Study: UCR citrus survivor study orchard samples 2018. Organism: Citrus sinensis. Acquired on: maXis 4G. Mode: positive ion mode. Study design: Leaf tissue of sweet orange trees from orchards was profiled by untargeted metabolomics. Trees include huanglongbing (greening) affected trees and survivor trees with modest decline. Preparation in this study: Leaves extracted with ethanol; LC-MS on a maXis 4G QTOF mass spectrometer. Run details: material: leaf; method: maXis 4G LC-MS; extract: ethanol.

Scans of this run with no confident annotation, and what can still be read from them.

Spectrum(spectrum="S1", selected_ion_mz=255.1223, rt_seconds=347, ions=[(79.054, 8, "C6H7+"), (105.068, 11), (107.084, 8), (109.062, 8), (121.064, 70, "C8H9O+"), (123.082, 11), (128.063, 9), (131.000, 8), (133.032, 7), (133.062, 8), (149.061, 100, "C9H9O2+"), (150.061, 10), (153.092, 15, "C9H13O2+"), (167.073, 8), (167.106, 21, "C10H15O2+"), (181.085, 23), (195.102, 46, "C11H15O3+"), (199.099, 7), (201.052, 9), (209.038, 9), (210.052, 9), (214.085, 15), (226.032, 9), (227.126, 10), (228.129, 14), (229.045, 12), (234.043, 9), (245.002, 9)])
Call: The ion is C13H19O5+. A better scan would help confirm this. Confidence 0.93.

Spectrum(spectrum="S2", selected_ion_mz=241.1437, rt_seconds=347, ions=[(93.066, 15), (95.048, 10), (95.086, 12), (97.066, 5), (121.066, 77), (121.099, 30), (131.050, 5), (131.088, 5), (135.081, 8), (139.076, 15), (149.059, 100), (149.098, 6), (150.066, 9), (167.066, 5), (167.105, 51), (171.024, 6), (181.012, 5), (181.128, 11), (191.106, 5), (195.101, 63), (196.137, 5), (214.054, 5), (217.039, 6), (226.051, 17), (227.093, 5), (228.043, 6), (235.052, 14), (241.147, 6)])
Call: Ion C13H21O4+, likely [M+H]+ of C13H20O4; structure open.

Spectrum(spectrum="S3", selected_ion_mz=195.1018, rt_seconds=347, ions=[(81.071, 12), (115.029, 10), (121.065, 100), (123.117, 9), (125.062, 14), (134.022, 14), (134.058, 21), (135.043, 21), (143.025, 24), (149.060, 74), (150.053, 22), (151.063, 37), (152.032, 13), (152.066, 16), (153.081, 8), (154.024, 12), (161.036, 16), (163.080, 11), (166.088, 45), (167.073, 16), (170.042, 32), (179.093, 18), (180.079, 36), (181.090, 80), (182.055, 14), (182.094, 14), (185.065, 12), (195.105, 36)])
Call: Ion C11H15O3+, likely [M+H]+ of C11H14O3; structure open.

Spectrum(spectrum="S4", selected_ion_mz=623.3029, rt_seconds=349, ions=[(323.146, 100, "C15H24NaO6+"), (324.151, 17), (325.153, 2), (381.099, 1), (397.092, 1), (621.416, 4)])
Call: Tentative composition C30H48NaO12+. Confidence 0.52.

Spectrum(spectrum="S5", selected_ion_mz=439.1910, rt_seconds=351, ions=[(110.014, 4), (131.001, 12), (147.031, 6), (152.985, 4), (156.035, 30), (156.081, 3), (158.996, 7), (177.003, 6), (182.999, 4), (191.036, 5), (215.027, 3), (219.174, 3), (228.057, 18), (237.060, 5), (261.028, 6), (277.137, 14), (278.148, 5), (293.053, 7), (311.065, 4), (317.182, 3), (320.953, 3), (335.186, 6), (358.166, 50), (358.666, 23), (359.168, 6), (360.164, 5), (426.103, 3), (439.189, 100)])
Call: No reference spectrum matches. Formula: undetermined. Mass differences fit C6H10O5 to 277.137. Small ions: 156.081 C11H10N+.

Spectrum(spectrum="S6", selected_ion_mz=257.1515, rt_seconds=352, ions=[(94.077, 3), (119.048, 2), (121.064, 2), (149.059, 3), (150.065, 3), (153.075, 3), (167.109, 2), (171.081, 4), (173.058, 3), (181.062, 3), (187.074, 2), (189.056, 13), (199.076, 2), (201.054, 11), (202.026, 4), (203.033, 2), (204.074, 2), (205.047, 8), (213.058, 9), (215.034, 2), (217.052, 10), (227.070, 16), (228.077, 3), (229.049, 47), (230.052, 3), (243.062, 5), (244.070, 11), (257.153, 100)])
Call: The ion is C15H22NaO2+. Another ion of the same compound would help confirm this. Much of the strong signal is not assigned to this ion.

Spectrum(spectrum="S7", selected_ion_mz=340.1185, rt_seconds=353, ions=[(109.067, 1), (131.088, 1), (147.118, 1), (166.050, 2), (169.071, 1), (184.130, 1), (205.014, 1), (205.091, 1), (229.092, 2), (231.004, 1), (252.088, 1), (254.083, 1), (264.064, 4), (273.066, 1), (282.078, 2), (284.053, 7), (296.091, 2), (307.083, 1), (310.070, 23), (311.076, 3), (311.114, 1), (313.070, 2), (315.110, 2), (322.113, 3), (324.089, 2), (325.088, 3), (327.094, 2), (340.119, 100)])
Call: Tentative composition C19H18NO5+.

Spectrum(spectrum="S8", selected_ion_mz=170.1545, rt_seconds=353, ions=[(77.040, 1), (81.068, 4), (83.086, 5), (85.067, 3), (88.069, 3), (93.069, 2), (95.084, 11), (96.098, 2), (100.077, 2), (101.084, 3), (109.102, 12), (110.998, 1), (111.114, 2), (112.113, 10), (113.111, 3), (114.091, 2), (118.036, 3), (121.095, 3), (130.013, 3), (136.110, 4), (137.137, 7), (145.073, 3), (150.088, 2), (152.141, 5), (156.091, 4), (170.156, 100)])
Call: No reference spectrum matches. Formula: undetermined. Mass differences fit C4H8 to 114.091. Small ions: 114.091 C6H12NO+, 109.102 C8H13+.

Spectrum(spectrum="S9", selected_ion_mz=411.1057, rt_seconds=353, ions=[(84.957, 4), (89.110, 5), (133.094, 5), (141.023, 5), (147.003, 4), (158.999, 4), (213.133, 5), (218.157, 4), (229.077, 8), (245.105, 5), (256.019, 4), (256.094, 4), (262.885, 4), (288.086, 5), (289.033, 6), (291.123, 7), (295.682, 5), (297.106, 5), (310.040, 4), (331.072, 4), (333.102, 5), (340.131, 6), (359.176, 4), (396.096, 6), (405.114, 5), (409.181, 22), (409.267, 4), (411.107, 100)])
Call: Tentative composition C20H20NaO8+. A better scan would help confirm this.

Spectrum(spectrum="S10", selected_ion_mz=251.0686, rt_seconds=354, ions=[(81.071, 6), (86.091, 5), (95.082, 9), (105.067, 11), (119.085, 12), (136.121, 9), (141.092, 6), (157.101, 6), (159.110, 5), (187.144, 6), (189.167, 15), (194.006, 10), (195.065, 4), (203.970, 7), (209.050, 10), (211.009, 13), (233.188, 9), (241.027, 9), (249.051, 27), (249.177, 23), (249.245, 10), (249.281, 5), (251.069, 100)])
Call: The ion is C14H12NaO3+. Another ion of the same compound would help confirm this.

Spectrum(spectrum="S11", selected_ion_mz=491.3015, rt_seconds=354, ions=[(97.101, 11, "C7H13+"), (125.130, 9), (134.063, 9), (139.115, 9), (147.045, 100, "C9H7O2+"), (147.118, 9), (148.046, 14), (165.052, 30), (169.059, 8), (177.041, 11), (216.051, 10), (217.193, 19), (235.209, 14), (257.151, 14), (263.123, 8), (267.099, 11), (274.106, 9), (279.078, 9), (289.097, 9), (304.146, 13), (327.253, 45, "C19H35O4+"), (328.254, 18), (381.099, 10), (396.124, 11), (429.418, 9), (435.002, 9), (462.076, 9), (491.303, 48, "C28H43O7+ precursor")])
Call: Tentative composition C28H43O7+. Confidence 0.59.

Spectrum(spectrum="S12", selected_ion_mz=229.0863, rt_seconds=355, ions=[(131.049, 3, "C9H7O+"), (147.045, 1, "C9H7O2+"), (152.063, 1), (155.085, 2), (158.071, 1), (159.044, 3, "C10H7O2+"), (169.064, 1, "C12H9O+"), (171.043, 1), (173.060, 1, "C11H9O2+"), (173.094, 1), (175.040, 11, "C10H7O3+"), (176.043, 1), (186.067, 1, "C12H10O2+•"), (187.038, 4, "C11H7O3+"), (187.075, 1, "C12H11O2+"), (188.041, 1), (189.055, 1, "C11H9O3+"), (197.058, 1), (199.036, 1), (200.046, 1), (201.055, 1, "C12H9O3+"), (201.091, 1, "C13H13O2+"), (211.077, 1), (212.080, 1), (213.055, 7, "C13H9O3+"), (214.061, 6), (215.062, 1), (229.086, 100, "C14H13O3+ precursor")])
Call: The ion is C14H13O3+. A better scan would help confirm this. Confidence 0.98.
Ranked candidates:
  Marmesin, CC(C)(O)C1Cc2cc3ccc(=O)oc3cc2O1 as [M+H-H2O]+ (16%)
  2,2-dimethylpyrano[3,2-h]chromen-9-one, CC1(C)C=Cc2ccc3ccc(=O)oc3c2O1 as [M+H]+ (9%)
  2,2-dimethylpyrano[2,3-b]chromen-5-one, CC1(C)C=Cc2c(oc3ccccc3c2=O)O1 as [M+H]+ (8%)
  2-prop-1-en-2-yl-2,3-dihydrofuro[2,3-g]chromen-6-one, C=C(C)C1Cc2cc3oc(=O)ccc3cc2O1 as [M+H]+ (5%)
  angenomalin, C=C(C)C1Cc2c(ccc3ccc(=O)oc23)O1 as [M+H]+ (4%)
  other (58%)

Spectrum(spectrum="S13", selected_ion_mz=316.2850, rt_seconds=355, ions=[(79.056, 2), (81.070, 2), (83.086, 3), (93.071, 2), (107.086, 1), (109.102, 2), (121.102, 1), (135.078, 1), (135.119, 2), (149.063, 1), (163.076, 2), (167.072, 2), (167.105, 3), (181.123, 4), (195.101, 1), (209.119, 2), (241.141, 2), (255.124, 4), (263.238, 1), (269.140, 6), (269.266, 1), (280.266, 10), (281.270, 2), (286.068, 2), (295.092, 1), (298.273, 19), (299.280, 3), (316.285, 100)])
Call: The ion is C18H38NO3+.

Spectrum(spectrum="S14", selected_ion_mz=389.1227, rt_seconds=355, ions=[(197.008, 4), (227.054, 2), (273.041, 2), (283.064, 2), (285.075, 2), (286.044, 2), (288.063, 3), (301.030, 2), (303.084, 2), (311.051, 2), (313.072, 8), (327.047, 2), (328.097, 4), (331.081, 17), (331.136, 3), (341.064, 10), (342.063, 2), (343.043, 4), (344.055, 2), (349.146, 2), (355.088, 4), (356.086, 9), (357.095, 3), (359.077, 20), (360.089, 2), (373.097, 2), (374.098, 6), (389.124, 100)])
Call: The ion is C20H21O8+. A better scan would help confirm this.

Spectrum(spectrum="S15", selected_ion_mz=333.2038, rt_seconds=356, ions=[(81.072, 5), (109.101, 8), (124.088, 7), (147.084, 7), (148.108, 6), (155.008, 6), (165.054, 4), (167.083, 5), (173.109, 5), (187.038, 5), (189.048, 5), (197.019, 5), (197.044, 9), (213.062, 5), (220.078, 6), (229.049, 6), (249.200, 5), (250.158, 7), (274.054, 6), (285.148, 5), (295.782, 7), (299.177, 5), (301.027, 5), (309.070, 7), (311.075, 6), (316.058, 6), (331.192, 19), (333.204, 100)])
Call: Tentative composition C18H30NaO4+. A better scan would help confirm this.
